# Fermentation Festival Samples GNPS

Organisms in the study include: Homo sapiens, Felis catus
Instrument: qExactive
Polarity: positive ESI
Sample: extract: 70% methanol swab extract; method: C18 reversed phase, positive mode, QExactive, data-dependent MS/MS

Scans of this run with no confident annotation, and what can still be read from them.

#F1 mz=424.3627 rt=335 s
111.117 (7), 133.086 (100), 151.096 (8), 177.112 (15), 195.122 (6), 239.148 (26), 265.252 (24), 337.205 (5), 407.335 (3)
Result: By mass alone: 133.086 C6H13O3+, 111.117 C8H15+. Often a marker: 133.086 (polyethylene glycol unit); isomers are possible. No formula scored well. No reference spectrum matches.

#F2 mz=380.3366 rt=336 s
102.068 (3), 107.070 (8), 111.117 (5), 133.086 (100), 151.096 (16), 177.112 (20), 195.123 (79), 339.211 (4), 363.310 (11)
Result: By mass alone: 133.086 C6H13O3+, 111.117 C8H15+, 107.070 C4H11O3+. Often a marker: 133.086 (polyethylene glycol unit); isomers are possible. No formula scored well. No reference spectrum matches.

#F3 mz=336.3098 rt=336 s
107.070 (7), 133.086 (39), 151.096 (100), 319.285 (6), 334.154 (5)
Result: By mass alone: 133.086 C6H13O3+, 107.070 C4H11O3+. Often a marker: 133.086 (polyethylene glycol unit); isomers are possible. No formula scored well. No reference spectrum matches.
